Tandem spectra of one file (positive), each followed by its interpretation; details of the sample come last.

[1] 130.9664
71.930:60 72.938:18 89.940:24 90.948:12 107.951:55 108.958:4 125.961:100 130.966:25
Reads as inorganic or metal-containing ion. tR 35 s.

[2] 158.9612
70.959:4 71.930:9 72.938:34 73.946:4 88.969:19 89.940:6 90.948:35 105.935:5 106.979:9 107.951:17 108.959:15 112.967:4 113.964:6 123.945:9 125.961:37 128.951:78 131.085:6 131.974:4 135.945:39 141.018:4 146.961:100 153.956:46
Reads as inorganic or metal-containing ion. tR 35 s.

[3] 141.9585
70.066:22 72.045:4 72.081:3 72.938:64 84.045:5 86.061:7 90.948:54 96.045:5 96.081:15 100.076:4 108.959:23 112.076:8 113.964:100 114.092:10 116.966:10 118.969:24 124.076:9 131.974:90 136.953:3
Reads as inorganic or metal-containing ion. tR 37 s.

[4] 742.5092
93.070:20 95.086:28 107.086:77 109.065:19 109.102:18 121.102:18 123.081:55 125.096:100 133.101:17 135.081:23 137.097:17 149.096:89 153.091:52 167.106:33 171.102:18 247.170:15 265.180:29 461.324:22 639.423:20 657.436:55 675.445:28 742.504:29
[M+NH4]+ of C40H68O11; best candidate, uncertain: Nigericin, COC1CC(CC2CCC(C)C(C(C)C(=O)O)O2)OC2(OC(C)(C3CCC(C)(C4OC(C5OC(O)(CO)C(C)CC5C)CC4C)O3)CC2C)C1C. tR 37 s.
Assigned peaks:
- 93.070 C7H9+
- 95.086 C7H11+
- 107.086 C8H11+
- 109.065 C7H9O+
- 109.102 C8H13+
- 121.102 C9H13+
- 123.081 C8H11O+
- 125.096 C8H13O+
- 133.101 C10H13+
- 135.081 C9H11O+
- 137.097 C9H13O+
- 149.096 C10H13O+
- 153.091 C9H13O2+
- 167.106 C10H15O2+
- 171.102 C9H15O3+
- 247.170 C16H23O2+
- 265.180 C16H25O3+
- 657.436 C39H61O8+ loss of CH11NO3
- 675.445 C39H63O9+ loss of CH9NO2
- 742.504 C40H72NO11+ (precursor)
Possible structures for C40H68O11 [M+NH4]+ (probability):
- Nigericin, COC1CC(CC2CCC(C)C(C(C)C(=O)O)O2)OC2(OC(C)(C3CCC(C)(C4OC(C5OC(O)(CO)C(C)CC5C)CC4C)O3)CC2C)C1C 0.53
- Abierixin, COC1CC(CC(O)CCC(C)C=C(C)C(=O)O)OC2(OC(C)(C3CCC(C)(C4OC(C5OC(O)(CO)C(C)CC5C)CC4C)O3)CC2C)C1C 0.12
- CC1CC(C)C(O)(CO)OC1C1CC(C)C(C2(C)CCC(C3(C)CC(C)C4(OC(CC5CCC(C)C(C(C)C(=O)O)O5)CC(CO)C4C)O3)O2)O1 0.04
- other 0.31

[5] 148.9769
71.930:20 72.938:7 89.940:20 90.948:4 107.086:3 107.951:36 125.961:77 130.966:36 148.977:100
Reads as inorganic or metal-containing ion. tR 38 s.

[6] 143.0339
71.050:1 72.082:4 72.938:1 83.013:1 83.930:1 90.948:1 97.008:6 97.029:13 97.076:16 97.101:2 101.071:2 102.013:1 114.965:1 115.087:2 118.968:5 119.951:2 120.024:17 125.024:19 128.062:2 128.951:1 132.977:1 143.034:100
Ion formula C6H7O4+; adduct and structure open. tR 39 s.

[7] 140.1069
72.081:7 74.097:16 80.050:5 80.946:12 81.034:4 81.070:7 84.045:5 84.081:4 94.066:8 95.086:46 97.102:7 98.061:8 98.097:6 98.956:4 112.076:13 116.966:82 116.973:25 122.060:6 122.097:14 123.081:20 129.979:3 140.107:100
Ion formula C8H14NO+; adduct and structure open. tR 39 s.

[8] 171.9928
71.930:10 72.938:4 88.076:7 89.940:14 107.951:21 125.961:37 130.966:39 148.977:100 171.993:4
Reads as inorganic or metal-containing ion. tR 40 s.

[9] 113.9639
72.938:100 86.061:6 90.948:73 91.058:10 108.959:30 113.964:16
Probably not a sample metabolite as such: iron adduct ion, FeC2H4NO+. tR 40 s.

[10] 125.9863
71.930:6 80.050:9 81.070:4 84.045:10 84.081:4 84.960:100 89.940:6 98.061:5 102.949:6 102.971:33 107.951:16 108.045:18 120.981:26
Probably not a sample metabolite as such: calcium adduct ion, CaC3H4NO2+. tR 40 s.

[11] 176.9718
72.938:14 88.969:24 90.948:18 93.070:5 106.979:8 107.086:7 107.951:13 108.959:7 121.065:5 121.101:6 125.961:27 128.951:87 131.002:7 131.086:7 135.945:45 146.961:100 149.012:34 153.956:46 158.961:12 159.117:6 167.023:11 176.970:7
Probably not a sample metabolite as such: iron adduct ion, FeC4H6N2ONa+. tR 41 s.

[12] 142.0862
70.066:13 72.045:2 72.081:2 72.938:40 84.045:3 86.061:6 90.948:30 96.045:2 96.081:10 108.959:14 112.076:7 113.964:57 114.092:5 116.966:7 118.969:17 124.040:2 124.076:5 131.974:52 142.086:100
Best ion formula, uncertain: C7H12NO2+. Much of the strong signal is not assigned to this ion. tR 42 s.

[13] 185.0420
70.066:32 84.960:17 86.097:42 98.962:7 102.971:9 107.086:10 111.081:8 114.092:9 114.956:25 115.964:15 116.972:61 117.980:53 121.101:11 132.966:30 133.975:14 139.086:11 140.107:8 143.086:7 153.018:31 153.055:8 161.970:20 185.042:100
Reads as inorganic or metal-containing ion. A better scan would help confirm this. tR 42 s.

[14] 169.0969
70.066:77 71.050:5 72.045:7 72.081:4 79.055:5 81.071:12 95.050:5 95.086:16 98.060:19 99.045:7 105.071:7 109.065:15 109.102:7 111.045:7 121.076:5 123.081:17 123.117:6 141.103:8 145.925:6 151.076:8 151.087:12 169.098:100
Likely formula C8H12N2O2 ([M+H]+, ion C8H13N2O2+). tR 43 s.
Assigned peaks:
- 70.066 C4H8N+ loss of C4H5NO2
- 71.050 C4H7O+ loss of C4H6N2O
- 72.045 C3H6NO+ loss of C5H7NO
- 72.081 C4H10N+ loss of C4H3NO2
- 79.055 C6H7+ loss of C2H6N2O2
- 81.071 C6H9+ loss of C2H4N2O2
- 95.050 C6H7O+ loss of C2H6N2O
- 95.086 C7H11+ loss of CH2N2O2
- 98.060 C5H8NO+ loss of C3H5NO
- 99.045 C5H7O2+ loss of C3H6N2
- 109.065 C7H9O+ loss of CH4N2O
- 111.045 C6H7O2+ loss of C2H6N2
- 121.076 C7H9N2+ loss of CH4O2
- 141.103 C7H13N2O+ loss of CO
- 151.087 C8H11N2O+ loss of H2O
- 169.098 C8H13N2O2+ (precursor)
Possible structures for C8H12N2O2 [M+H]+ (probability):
- Cyclo(-Ala-Pro), CC1N=C(O)C2CCCN2C1=O 0.26
- N-prop-2-enoylpyrrolidine-2-carboxamide, C=CC(=O)NC(=O)C1CCCN1 0.05
- other 0.69

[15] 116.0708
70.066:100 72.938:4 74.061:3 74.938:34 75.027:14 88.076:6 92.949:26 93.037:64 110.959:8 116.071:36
Likely formula C5H9NO2 ([M+H]+, ion C5H10NO2+). Much of the strong signal is not assigned to this ion. tR 44 s.

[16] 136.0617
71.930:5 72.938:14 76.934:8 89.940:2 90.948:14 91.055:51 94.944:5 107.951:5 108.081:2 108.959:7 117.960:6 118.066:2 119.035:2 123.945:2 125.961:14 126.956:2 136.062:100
Best ion formula, uncertain: C5H6N5+. tR 45 s.

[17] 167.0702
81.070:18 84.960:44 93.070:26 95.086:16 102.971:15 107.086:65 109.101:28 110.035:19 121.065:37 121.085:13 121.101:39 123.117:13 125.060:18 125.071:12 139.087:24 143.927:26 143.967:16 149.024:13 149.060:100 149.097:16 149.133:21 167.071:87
Losses from the precursor: H2O to 149.060, CH2O2 to 121.065, C2H2O3 to 93.070, C3H2O3 to 81.070. Small ions: 125.071 C6H9N2O+, 125.060 C7H9O2+, 121.065 C8H9O+, 110.035 C4H4N3O+, 107.086 C8H11+, 95.086 C7H11+, 93.070 C7H9+. tR 45 s.

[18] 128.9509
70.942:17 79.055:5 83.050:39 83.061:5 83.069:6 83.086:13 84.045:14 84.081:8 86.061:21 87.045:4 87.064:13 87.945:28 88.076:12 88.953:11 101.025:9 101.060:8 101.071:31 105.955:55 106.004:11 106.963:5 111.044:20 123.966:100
No annotation. tR 46 s.

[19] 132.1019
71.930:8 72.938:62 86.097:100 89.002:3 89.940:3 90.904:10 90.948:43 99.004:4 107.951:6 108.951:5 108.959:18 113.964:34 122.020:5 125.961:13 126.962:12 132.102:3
Likely formula C6H13NO2 ([M+H]+, ion C6H14NO2+). Much of the strong signal is not assigned to this ion. tR 47 s.

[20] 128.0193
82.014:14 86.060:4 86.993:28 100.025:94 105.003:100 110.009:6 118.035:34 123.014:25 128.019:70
Probably not a sample metabolite as such: magnesium adduct ion, MgC3H6NO3+. tR 47 s.

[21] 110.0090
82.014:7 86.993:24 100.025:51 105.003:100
Probably not a sample metabolite as such: magnesium adduct ion, MgC3H4NO2+. tR 48 s.

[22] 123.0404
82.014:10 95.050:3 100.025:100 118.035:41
Probably not a sample metabolite as such: magnesium adduct ion, MgC4H7N2O+. tR 48 s.

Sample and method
Instrument: Q Exactive
Medium: modified maltose-yeast extract-malt extract agar
Run type: medium control
Data set: Metabolomics of plant pathogen Streptomyces sp. 11-1-2
Accession: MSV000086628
